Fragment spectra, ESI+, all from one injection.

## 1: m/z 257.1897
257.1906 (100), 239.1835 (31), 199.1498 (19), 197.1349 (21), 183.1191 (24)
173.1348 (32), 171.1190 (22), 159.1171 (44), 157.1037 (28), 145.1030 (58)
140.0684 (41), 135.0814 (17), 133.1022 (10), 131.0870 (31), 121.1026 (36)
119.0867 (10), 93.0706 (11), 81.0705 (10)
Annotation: The ion is C18H25O+. This scan alone may not settle the call. Retention 4.7 min.

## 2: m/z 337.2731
337.2733 (100) <C21H37O3+ precursor>, 161.1326 (6) <C12H17+>, 147.1167 (6) <C11H15+>, 135.1169 (6) <C10H15+>, 133.1012 (10) <C10H13+>
123.1167 (12) <C9H15+>, 121.1012 (10) <C9H13+>, 119.0855 (8) <C9H11+>, 109.1012 (24) <C8H13+>, 107.0855 (12) <C8H11+>
105.0699 (7) <C8H9+>, 97.1012 (14) <C7H13+>, 95.0855 (47) <C7H11+>, 93.0699 (14) <C7H9+>, 91.0542 (8) <C7H7+>
83.0856 (17) <C6H11+>, 81.0700 (51) <C6H9+>, 79.0544 (10) <C6H7+>
Annotation: A weak lead: MG 18:2, C21H38O4, [M+H-H2O]+. (p = 0.58). Retention 5.2 min.

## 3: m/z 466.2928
338.2767 (29), 337.2732 (100) <C21H37O3+>, 263.2366 (6) <C18H31O+>, 187.0364 (4) <C4H12O6P+>, 169.0260 (57) <C4H10O5P+>
133.1010 (4) <C10H13+>, 123.1167 (4) <C9H15+>, 121.1011 (5) <C9H13+>, 112.9998 (27) <CH6O4P+>, 109.1012 (10) <C8H13+>
107.0855 (5) <C8H11+>, 97.1012 (5) <C7H13+>, 95.0855 (19) <C7H11+>, 93.0699 (5) <C7H9+>, 83.0856 (7) <C6H11+>
81.0700 (18) <C6H9+>
Annotation: [M+NH4]+ of C22H41O7P; a weak lead is CCCCCC=CCC=CCCCCCCCC(=O)OCC(O)COP(=O)(O)OC or something close to it. Class: Glycerophospholipids. (p = 0.51). Retention 5.3 min.
Possible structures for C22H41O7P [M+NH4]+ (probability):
- CCCCCC=CCC=CCCCCCCCC(=O)OCC(O)COP(=O)(O)OC, p=51%
- CCCCCC=CCC=CCCCCCCCC(=O)OC(CO)COP(=O)(O)OC (in silico), p=4%
- not listed, p=45%

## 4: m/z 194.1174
194.1174 (100) <C11H16NO2+ precursor>, 178.0498 (56), 167.0702 (56), 166.0500 (3), 150.0549 (39) <C8H8NO2+>
149.0597 (13) <C9H9O2+>, 140.0705 (4) <C7H10NO2+>, 136.0474 (5), 135.0440 (55) <C8H7O2+>, 131.9741 (5)
123.0804 (5) <C8H11O+>, 122.0599 (3) <C7H8NO+>, 121.0284 (4) <C7H5O2+>, 113.9636 (10), 107.0491 (4) <C7H7O+>
95.0491 (42) <C6H7O+>, 93.0699 (4) <C7H9+>, 81.0700 (5) <C6H9+>
Annotation: The ion is C11H16NO2+. (p = 0.97). Retention 4.9 min.

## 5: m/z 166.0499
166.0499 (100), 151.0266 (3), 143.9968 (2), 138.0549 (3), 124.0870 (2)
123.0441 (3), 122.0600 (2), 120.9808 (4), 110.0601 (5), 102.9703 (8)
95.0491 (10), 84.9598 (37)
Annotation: Likely calcium adduct ion: CaC2H12N3O3+. (p = 0.59). Retention 4.9 min.

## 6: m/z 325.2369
293.2103 (70) <C18H29O3+>, 276.2033 (25), 275.2000 (100) <C18H27O2+>, 223.1328 (80) <C13H19O3+>, 189.1120 (24) <C9H17O4+>
163.1116 (52) <C11H15O+>, 151.1117 (28) <C10H15O+>, 149.0960 (47) <C10H13O+>, 145.1011 (27) <C11H13+>, 133.1011 (53) <C10H13+>
125.0960 (38) <C8H13O+>, 109.1011 (36) <C8H13+>, 107.0854 (47) <C8H11+>, 97.1011 (30) <C7H13+>, 95.0491 (66) <C6H7O+>
93.0698 (24) <C7H9+>, 83.0856 (31) <C6H11+>, 81.0700 (29) <C6H9+>
Annotation: A weak lead: FA 18:3;O2 methyl ester, C19H32O4, [M+H]+. (p = 0.51). Retention 5.1 min.

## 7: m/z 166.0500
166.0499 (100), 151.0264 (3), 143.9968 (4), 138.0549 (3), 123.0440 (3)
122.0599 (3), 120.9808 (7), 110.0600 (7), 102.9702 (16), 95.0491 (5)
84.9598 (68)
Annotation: Likely calcium adduct ion: CaC2H12N3O3+. (p = 0.59). Retention 4.7 min.

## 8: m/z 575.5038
575.5029 (100) <C37H67O4+ precursor>, 447.3465 (14) <C28H47O4+>, 239.2366 (10) <C16H31O+>, 137.1323 (10) <C10H17+>, 133.1014 (11) <C10H13+>
123.1168 (23) <C9H15+>, 121.1012 (17) <C9H13+>, 109.1012 (45) <C8H13+>, 107.0855 (15) <C8H11+>, 105.0699 (10) <C8H9+>
97.1012 (18) <C7H13+>, 95.0855 (93) <C7H11+>, 93.0699 (22) <C7H9+>, 91.0542 (10) <C7H7+>, 85.1012 (28) <C6H13+>
83.0856 (29) <C6H11+>, 81.0700 (85) <C6H9+>, 79.0543 (17) <C6H7+>
Annotation: Tentative composition C37H67O4+. Retention 5.2 min.

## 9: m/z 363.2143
363.2141 (100) <C19H32NaO5+ precursor>, 345.2102 (1), 265.1456 (2), 249.1496 (2) <C15H21O3+>, 235.1306 (3) <C12H20NaO3+>
158.9658 (1), 149.0254 (3), 137.0590 (2) <C8H9O2+>, 90.9775 (1), 81.0706 (1) <C6H9+>
Annotation: Ion C19H32NaO5+, likely [M+Na]+ of C19H32O5; structure open. (p = 0.75). Retention 4.8 min.

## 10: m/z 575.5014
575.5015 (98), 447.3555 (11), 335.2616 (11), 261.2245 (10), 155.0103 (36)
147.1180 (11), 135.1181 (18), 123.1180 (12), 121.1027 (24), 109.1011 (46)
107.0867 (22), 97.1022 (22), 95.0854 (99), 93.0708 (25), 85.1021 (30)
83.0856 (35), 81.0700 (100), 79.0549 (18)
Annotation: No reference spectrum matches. No formula scored well. Low-mass fragments fit 109.1011 C8H13+, 97.1022 C7H13+, 95.0854 C7H11+, 93.0708 C7H9+, 85.1021 C6H13+, 83.0856 C6H11+, 81.0700 C6H9+, 79.0549 C6H7+. Retention 4.8 min.

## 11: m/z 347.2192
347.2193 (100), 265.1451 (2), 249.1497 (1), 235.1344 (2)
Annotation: Tentative composition C19H32NaO4+. This scan alone may not settle the call. Retention 5.2 min.

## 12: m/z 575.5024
575.5033 (100) <C37H67O4+ precursor>, 447.3456 (12) <C28H47O4+>, 239.2367 (10) <C16H31O+>, 135.1185 (8), 133.1028 (9)
123.1169 (23) <C9H15+>, 121.1011 (12) <C9H13+>, 109.1012 (42) <C8H13+>, 107.0856 (12) <C8H11+>, 105.0709 (8)
97.1013 (16) <C7H13+>, 95.0855 (88) <C7H11+>, 93.0698 (20) <C7H9+>, 91.0544 (9) <C7H7+>, 85.1013 (24) <C6H13+>
83.0856 (26) <C6H11+>, 81.0700 (75) <C6H9+>, 79.0544 (13) <C6H7+>
Annotation: Tentative composition C37H67O4+. This scan alone may not settle the call. (p = 0.79). Retention 5.0 min.

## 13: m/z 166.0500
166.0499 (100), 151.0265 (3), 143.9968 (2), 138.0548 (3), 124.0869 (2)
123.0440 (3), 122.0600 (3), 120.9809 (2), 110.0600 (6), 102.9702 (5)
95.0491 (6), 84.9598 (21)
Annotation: Likely calcium adduct ion: CaC2H12N3O3+. (p = 0.59). Retention 5.0 min.

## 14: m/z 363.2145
363.2143 (100) <C19H32NaO5+ precursor>, 294.1418 (1), 293.1351 (2) <C14H22NaO5+>, 90.9767 (1)
Annotation: Tentative composition C19H32NaO5+. (p = 0.52). Retention 4.7 min.
Possible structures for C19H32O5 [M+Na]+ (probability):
- CC(C)=CCC(O)C(C)CCCC1(C)OCC2(C(=O)O)CCC1O2, p=14%
- not listed, p=86%

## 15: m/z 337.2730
337.2733 (100) <C21H37O3+ precursor>, 161.1325 (6) <C12H17+>, 147.1167 (7) <C11H15+>, 135.1169 (7) <C10H15+>, 133.1012 (10) <C10H13+>
123.1168 (11) <C9H15+>, 121.1012 (12) <C9H13+>, 119.0856 (10) <C9H11+>, 109.1012 (26) <C8H13+>, 107.0855 (13) <C8H11+>
105.0699 (9) <C8H9+>, 97.1012 (15) <C7H13+>, 95.0855 (54) <C7H11+>, 93.0699 (19) <C7H9+>, 91.0543 (10) <C7H7+>
83.0856 (24) <C6H11+>, 81.0700 (64) <C6H9+>, 79.0544 (14) <C6H7+>
Annotation: A weak lead: MG 18:2, C21H38O4, [M+H-H2O]+. (p = 0.58). Retention 4.9 min.

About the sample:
Organism or sample type: Zea mays with Bacillus subtilis
MS platform: Q-Exactive
Preparation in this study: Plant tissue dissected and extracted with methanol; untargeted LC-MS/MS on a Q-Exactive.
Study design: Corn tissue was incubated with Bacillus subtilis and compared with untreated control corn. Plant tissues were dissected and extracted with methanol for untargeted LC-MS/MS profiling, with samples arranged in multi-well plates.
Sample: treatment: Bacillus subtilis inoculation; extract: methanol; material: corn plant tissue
Data set: Corn-Bacillus Interaction V
Tags: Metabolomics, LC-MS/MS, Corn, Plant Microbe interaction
